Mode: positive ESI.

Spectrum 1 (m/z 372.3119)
81.0699	2524 [C6H9+]
95.0858	3889 [C7H11+]
109.1015	3008 [C8H13+]
121.1011	2021 [C9H13+]
123.1174	2448 [C9H15+]
131.0017	2167
133.1012	1952 [C10H13+]
149.0119	2725
161.1329	2532 [C12H17+]
245.2268	3755 [C18H29+]
263.2379	6748 [C18H31O+]
319.1967	1974
337.2062	10000
337.2755	2576 [C21H37O3+ (H2O + NH3 lost)]
Annotation: Composition C21H42NO4+; not identified further. It comes off at 489 s.

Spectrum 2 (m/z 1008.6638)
227.1769	1254
324.2170	1212
328.1874	1060
437.3043	1405
441.2738	2367
455.3136	1754
550.3884	1027
568.3982	2008
667.4592	1218
685.4524	6245
686.4550	2429
895.5823	1038
990.6536	995 [C51H88N7O12+ (H2O lost)]
1008.6654	10000 [C51H90N7O13+ (precursor)]
Annotation: [M+H]+ of C51H89N7O13; probably Surfactin A, CC(C)CCCCCCCC1CC(=O)NC(CCC(=O)O)C(=O)NC(CC(C)C)C(=O)NC(CC(C)C)C(=O)NC(C(C)C)C(=O)NC(CC(=O)O)C(=O)NC(CC(C)C)C(=O)NC(CC(C)C)C(=O)O1 or a near isomer. It comes off at 515 s.
Ranked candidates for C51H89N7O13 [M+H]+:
- 0.13 Surfactin A, CC(C)CCCCCCCC1CC(=O)NC(CCC(=O)O)C(=O)NC(CC(C)C)C(=O)NC(CC(C)C)C(=O)NC(C(C)C)C(=O)NC(CC(=O)O)C(=O)NC(CC(C)C)C(=O)NC(CC(C)C)C(=O)O1
- 0.07 CCC(C)CCCCCCC1CC(=O)NC(CCC(=O)O)C(=O)NC(CC(C)C)C(=O)NC(CC(C)C)C(=O)NC(C(C)C)C(=O)NC(CC(=O)O)C(=O)NC(CC(C)C)C(=O)NC(CC(C)C)C(=O)O1
- 0.05 CCC(C)C1NC(=O)C(CC(C)C)NC(=O)C(CC(=O)O)NC(=O)C(C(C)C)NC(=O)C(CC(C)C)NC(=O)C(CC(C)C)NC(=O)C(CCC(=O)O)NC(=O)CC(CCCCCCCC(C)C)OC1=O
- 0.75 not listed

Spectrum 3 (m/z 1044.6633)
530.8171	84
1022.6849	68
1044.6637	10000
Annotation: Composition C52H91N7NaO13+; not identified further. This ion alone may not settle the call. It comes off at 531 s.

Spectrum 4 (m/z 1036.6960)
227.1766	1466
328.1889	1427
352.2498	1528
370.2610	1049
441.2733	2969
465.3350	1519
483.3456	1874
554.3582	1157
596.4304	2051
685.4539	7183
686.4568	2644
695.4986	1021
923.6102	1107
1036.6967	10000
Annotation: Likely formula C53H93N7O13 ([M+H]+, ion C53H94N7O13+). It comes off at 545 s.
Ranked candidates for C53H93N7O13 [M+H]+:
- 0.11 Surfactin C, CC(C)CCCCCCCCCC1CC(O)=NC(CCC(=O)O)C(O)=NC(CC(C)C)C(O)=NC(CC(C)C)C(O)=NC(C(C)C)C(O)=NC(CC(=O)O)C(O)=NC(CC(C)C)C(O)=NC(CC(C)C)C(=O)O1
- 0.11 CCCCCCCCCCCCC1CC(=O)NC(CCC(=O)O)C(=O)NC(CC(C)C)C(=O)NC(CC(C)C)C(=O)NC(C(C)C)C(=O)NC(CC(=O)O)C(=O)NC(CC(C)C)C(=O)NC(CC(C)C)C(=O)O1
- 0.06 CCC(C)CCCCCCCCC1CC(O)=NC(CCC(=O)O)C(O)=NC(CC(C)C)C(O)=NC(CC(C)C)C(O)=NC(C(C)C)C(O)=NC(CC(=O)O)C(O)=NC(CC(C)C)C(O)=NC(CC(C)C)C(=O)O1
- 0.04 CC(C)CCCCCCCCCCC1OC(=O)C(CC(C)C)NC(=O)C(CC(C)C)NC(=O)C(CC(=O)O)NC(=O)C(C(C)C)NC(=O)C(CC(C)C)NC(=O)C(CC(C)C)NC(=O)C(CCC(=O)O)NC1=O
- 0.68 not listed

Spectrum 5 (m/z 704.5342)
244.2294	1014 [C14H30NO2+]
245.2275	718 [C18H29+]
262.2542	2996 [C18H32N+]
263.2415	1110
280.2644	3982 [C18H34NO+]
281.2685	860
298.2762	2369 [C18H36NO2+]
316.2877	599 [C18H38NO3+]
506.4591	1932 [C32H60NO3+]
507.4659	742
524.4708	10000 [C32H62NO4+]
525.4745	3499
542.4807	3623 [C32H64NO5+]
543.4847	1050
Annotation: A weak lead: HexCer 32:1;O4, C38H73NO10, [M+H]+. It comes off at 547 s.

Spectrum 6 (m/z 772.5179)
184.0737	1908
261.2239	717 [C18H29O+]
263.2368	1080 [C18H31O+]
335.2621	1230
337.2776	1721
352.1562	700
491.3785	740
531.4073	1152 [C33H55O5+]
597.4918	10000 [C39H65O4+]
598.4933	3801
599.5009	740
613.4879	2019
614.4922	782
654.4100	762 [C35H61NO8P+]
Annotation: Likely the lipid PS 35:3 (C41H74NO10P, [M+H]+). It comes off at 549 s.

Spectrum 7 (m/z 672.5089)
230.2134	630 [C13H28NO2+]
245.2262	426 [C18H29+]
248.2387	823 [C17H30N+]
250.2548	958 [C17H32N+]
262.2549	10000 [C18H32N+]
263.2563	1610
280.2651	1262 [C18H34NO+]
462.4335	567 [C30H56NO2+]
474.4352	2440 [C31H56NO2+]
475.4370	984
476.4497	577 [C31H58NO2+]
492.4445	1951 [C31H58NO3+]
493.4507	634
654.4995	614 [C37H68NO8+ (H2O lost)]
Annotation: Likely the lipid HexCer 31:2;O3 (C37H69NO9, [M+H]+). It comes off at 549 s.

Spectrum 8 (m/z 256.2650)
69.0696	640 [C5H9+]
70.0660	1033 [C4H8N+]
83.0855	669 [C6H11+]
84.0812	1997 [C5H10N+]
98.0980	659 [C6H12N+]
112.1135	384 [C7H14N+]
238.2557	2080
256.2658	10000 [C16H34NO+ (precursor)]
Annotation: Likely formula C16H33NO ([M+H]+, ion C16H34NO+). It comes off at 552 s.

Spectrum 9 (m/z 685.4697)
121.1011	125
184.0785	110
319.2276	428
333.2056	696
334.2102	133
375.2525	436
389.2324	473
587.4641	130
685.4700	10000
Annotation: Tentative formulas, best first: C41H65O8+ 0.33. It comes off at 553 s.

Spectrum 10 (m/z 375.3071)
157.1003	3235 [C12H13+]
195.1166	1903 [C15H15+]
207.1161	1167 [C16H15+]
209.1340	3115 [C16H17+]
211.1475	1881 [C16H19+]
222.1401	1241
223.1483	2737 [C17H19+]
234.1407	1825
235.1484	5083 [C18H19+]
236.1543	1705
249.1668	4282
250.1704	7495
251.1812	4810 [C19H23+]
375.3080	10000 [C28H39+ (precursor)]
Annotation: Ion formula probably C28H39+. This ion alone may not settle the call. It comes off at 554 s.

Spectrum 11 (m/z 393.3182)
157.1013	5566 [C12H13+]
195.1182	3069 [C15H15+]
197.1321	2250 [C15H17+]
207.1172	2360 [C16H15+]
209.1330	4570 [C16H17+]
221.1342	1497 [C17H17+]
222.1418	1539
223.1492	3293 [C17H19+]
235.1474	5508 [C18H19+]
249.1653	8311 [C19H21+]
250.1712	7192
251.1796	5430 [C19H23+]
375.3074	10000 [C28H39+ (H2O lost)]
376.3116	2340
Annotation: Ion formula probably C28H41O+. It comes off at 554 s.

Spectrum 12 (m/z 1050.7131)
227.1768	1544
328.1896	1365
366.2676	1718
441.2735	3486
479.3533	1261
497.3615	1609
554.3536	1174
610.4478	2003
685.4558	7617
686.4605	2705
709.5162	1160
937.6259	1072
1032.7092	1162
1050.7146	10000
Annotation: [M+H]+ of C54H95N7O13; probably Surfactin D, CC(C)CCCCCCCCCCC1CC(=O)NC(CCC(=O)O)C(=O)NC(CC(C)C)C(=O)NC(CC(C)C)C(=O)NC(C(C)C)C(=O)NC(CC(=O)O)C(=O)NC(CC(C)C)C(=O)NC(CC(C)C)C(=O)O1 or a near isomer. Likely class: Peptidomimetics. It comes off at 560 s.
Ranked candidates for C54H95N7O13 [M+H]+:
- 0.05 Surfactin D, CC(C)CCCCCCCCCCC1CC(=O)NC(CCC(=O)O)C(=O)NC(CC(C)C)C(=O)NC(CC(C)C)C(=O)NC(C(C)C)C(=O)NC(CC(=O)O)C(=O)NC(CC(C)C)C(=O)NC(CC(C)C)C(=O)O1
- 0.04 CCCCCCCCCCCCCC1CC(=O)NC(CCC(=O)O)C(=O)NC(CC(C)C)C(=O)NC(CC(C)C)C(=O)NC(C(C)C)C(=O)NC(CC(=O)O)C(=O)NC(CC(C)C)C(=O)NC(CC(C)C)C(=O)O1 (in silico)
- 0.04 CCCC1NC(=O)C(CCC(=O)O)NC(=O)CC(CCCCCCCCCCCC(C)C)OC(=O)C(C(C)C)NC(=O)C(CC(C)C)NC(=O)C(CC(=O)O)NC(=O)C(CC(C)C)NC(=O)C(CC(C)C)NC1=O
- 0.87 not listed

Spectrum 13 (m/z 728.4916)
109.1021	917 [C8H13+]
137.1350	428
207.2142	462
217.1976	669
235.2085	834
304.2650	485 [C20H34NO+]
327.2612	831
335.2614	782
337.2762	417
587.4705	10000 [C37H63O5+]
588.4733	5098 [C33H67NO5P+]
589.4765	1202
590.4805	425
728.4942	428
Annotation: Likely the lipid PE 34:4;O (C39H70NO9P, [M+H]+). It comes off at 561 s.

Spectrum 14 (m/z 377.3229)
107.0858	537 [C8H11+]
121.1011	494 [C9H13+]
142.0780	663
149.1339	1230 [C11H17+]
157.1017	10000 [C12H13+]
158.1059	1370
159.1174	5532 [C12H15+]
160.1213	687
171.1163	624 [C13H15+]
197.1350	590
251.1805	582 [C19H23+]
253.1962	535 [C19H25+]
375.3075	515
377.3223	8687 [C28H41+ (precursor)]
Annotation: Ion formula probably C28H41+. It comes off at 564 s.

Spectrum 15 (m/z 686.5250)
233.2272	370
244.2291	554 [C14H30NO2+]
245.2281	543 [C18H29+]
250.2551	1136 [C17H32N+]
262.2546	10000 [C18H32N+]
263.2575	2078
280.2651	1294 [C18H34NO+]
476.4498	673 [C31H58NO2+]
488.4499	2438 [C32H58NO2+]
489.4539	883
490.4632	584 [C32H60NO2+]
506.4609	1951 [C32H60NO3+]
507.4649	630
668.5128	786 [C38H70NO8+ (H2O lost)]
Annotation: A weak lead: HexCer 32:2;O3, C38H71NO9, [M+H]+. It comes off at 566 s.

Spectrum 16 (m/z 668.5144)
133.1052	296
233.2280	526 [C17H29+]
245.2260	321
250.2537	864 [C17H32N+]
262.2541	10000 [C18H32N+]
263.2577	1815
280.2653	1102 [C18H34NO+]
333.2075	549 [C20H29O4+]
476.4483	459 [C31H58NO2+]
488.4475	1768 [C32H58NO2+]
489.4480	620
490.4589	586 [C32H60NO2+]
506.4610	538 [C32H60NO3+]
622.0314	374
Annotation: A weak lead: HexCer 32:3;O2, C38H69NO8, [M+H]+. It comes off at 567 s.

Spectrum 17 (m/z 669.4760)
333.2032	82
335.1734	70
335.2227	868
335.2600	206 [C21H35O3+]
336.2256	163
373.2393	56 [C23H33O4+]
391.2491	559
392.2518	149
622.0304	60
666.4869	58
667.3946	73
667.4602	555
669.4745	10000 [C39H66NaO7+ (precursor)]
Annotation: Ion formula probably C39H66NaO7+. It comes off at 572 s.

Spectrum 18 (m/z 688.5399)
244.2289	978 [C14H30NO2+]
247.2436	328
264.2705	790 [C18H34N+]
282.2810	1932 [C18H36NO+]
283.2814	304
300.2926	336
490.4652	815 [C32H60NO2+]
508.4761	10000 [C32H62NO3+]
509.4801	3638
510.4819	590
526.4878	2791 [C32H64NO4+]
527.4891	1169
685.4692	654
686.4723	299
Annotation: A weak lead: HexCer 32:1;O3, C38H73NO9, [M+H]+. It comes off at 572 s.

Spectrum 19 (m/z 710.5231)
107.0829	61
121.1024	191 [C9H13+]
133.0989	63
257.1902	114
263.2357	98
275.1997	131
341.3093	83
349.2379	70
569.4587	1643
570.4642	782
571.4675	140
615.5038	252
616.5056	70
710.5230	10000 [C38H73NNaO9+ (precursor)]
Annotation: Likely the lipid HexCer 32:1;O3 (C38H73NO9, [M+Na]+). This ion alone may not settle the call. It comes off at 575 s.

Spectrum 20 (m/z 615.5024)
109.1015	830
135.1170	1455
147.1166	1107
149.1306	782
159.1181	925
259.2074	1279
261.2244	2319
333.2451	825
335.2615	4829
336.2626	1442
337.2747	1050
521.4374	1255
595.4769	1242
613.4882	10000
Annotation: Composition C39H67O5+; not identified further. It comes off at 576 s.

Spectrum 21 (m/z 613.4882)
109.1010	1096 [C8H13+]
121.1028	1422 [C9H13+]
123.1165	978 [C9H15+]
135.1170	1354 [C10H15+]
147.1188	1400
161.1339	1265 [C12H17+]
173.1335	995 [C13H17+]
259.2075	1924 [C18H27O+]
261.2234	2439 [C18H29O+]
335.2620	4741
336.2628	1003
337.2769	1257 [C21H37O3+]
595.4736	1726 [C39H63O4+ (H2O lost)]
613.4872	10000 [C39H65O5+ (precursor)]
Annotation: Composition C39H65O5+; not identified further. It comes off at 577 s.

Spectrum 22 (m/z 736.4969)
93.0708	499 [C7H9+]
95.0865	201
107.0859	524 [C8H11+]
121.1017	497 [C9H13+]
135.1179	265
163.1490	1132 [C12H19+]
243.2137	530
261.2221	206
304.2653	787 [C20H34NO+]
335.2608	2316
336.2630	476
595.4771	10000 [C39H63O4+]
596.4789	4858
597.4841	961
Annotation: A weak lead: PE 36:6, C41H70NO8P, [M+H]+. It comes off at 591 s.

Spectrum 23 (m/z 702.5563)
121.1021	305
135.1170	408 [C10H15+]
247.2438	411 [C18H31+]
258.2449	1022 [C15H32NO2+]
264.2701	1035 [C18H34N+]
282.2813	2020 [C18H36NO+]
283.2848	484
300.2895	244
504.4843	721
522.4927	10000 [C33H64NO3+]
523.4958	4004
524.5008	588
540.5026	3193 [C33H66NO4+]
541.5069	1063
Annotation: Ion formula probably C39H76NO9+. It comes off at 593 s.

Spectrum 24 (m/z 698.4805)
121.1019	328
135.1175	279
247.2424	378
258.2438	984 [C15H32NO2+]
264.2705	991 [C18H34N+]
282.2816	2095 [C18H36NO+]
283.2850	351
504.4814	848
522.4920	10000
523.4964	1775
540.5011	2468 [C33H66NO4+]
541.5058	551
557.4624	974
558.4689	306
Annotation: Ion formula probably C38H69NO8P+. It comes off at 594 s.

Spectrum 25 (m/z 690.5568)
244.2287	925 [C14H30NO2+]
266.2856	1549 [C18H36N+]
284.2975	2905 [C18H38NO+]
285.3030	584
492.4826	1195 [C32H62NO2+]
510.4918	10000 [C32H64NO3+]
511.4955	4446
512.5037	754 [C32H66NO3+]
528.5030	2192 [C32H66NO4+]
529.5034	1307
546.4650	2040
547.4623	469 [C31H63O7+]
687.4861	571
688.4915	705
Annotation: A weak lead: HexCer 32:0;O3, C38H75NO9, [M+H]+. It comes off at 597 s.

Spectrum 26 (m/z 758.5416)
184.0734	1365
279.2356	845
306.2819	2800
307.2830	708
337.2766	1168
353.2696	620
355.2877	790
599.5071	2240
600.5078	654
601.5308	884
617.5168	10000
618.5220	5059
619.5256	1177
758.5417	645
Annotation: Tentative formulas, best first: C41H76NO11+ 0.29. Neutral losses: C2H8NO4P to 617.5168. It comes off at 604 s.

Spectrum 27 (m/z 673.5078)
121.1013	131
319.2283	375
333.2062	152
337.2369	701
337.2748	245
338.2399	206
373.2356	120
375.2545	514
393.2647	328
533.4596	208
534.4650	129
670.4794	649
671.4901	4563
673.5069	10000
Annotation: Ion formula probably C39H70NaO7+. A better scan would help confirm this. It comes off at 604 s.

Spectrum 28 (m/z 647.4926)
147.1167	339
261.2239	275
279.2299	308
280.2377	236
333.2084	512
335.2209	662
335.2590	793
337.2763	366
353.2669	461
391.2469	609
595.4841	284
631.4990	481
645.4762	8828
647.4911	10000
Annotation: Ion formula probably C37H68NaO7+. It comes off at 608 s.

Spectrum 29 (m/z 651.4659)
121.1014	97 [C9H13+]
315.1962	70
317.2113	1183
318.2139	269
335.2605	318 [C21H35O3+]
336.2655	124
353.2709	153 [C21H37O4+]
373.2379	460
374.2405	159
631.5110	73
648.4905	148
649.4609	97
649.4919	137
651.4650	10000
Annotation: Likely formula C39H64O6 ([M+Na]+, ion C39H64NaO6+). It comes off at 616 s.

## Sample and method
Source given for the study: food fermentation metagenome
Instrument: maXis
Preparation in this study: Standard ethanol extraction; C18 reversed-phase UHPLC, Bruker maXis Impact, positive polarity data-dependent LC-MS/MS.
Study design: Untargeted LC-MS/MS metabolomics of a plate of fermented food samples (pickles, yogurt, tempeh, miso, bread, chocolate, salami and others) from the Global FoodOmics project. Samples are ethanol extracts with no designed treatment comparison; foods differ by type.
Material: Tempeh_fermented_soybean_product
Method: maXis Impact, C18 RP-UHPLC, positive mode LC-MS/MS
Extract: ethanol
Food description: raw lentil tempeh
Project: GFOP - Food - Plate4 fermented
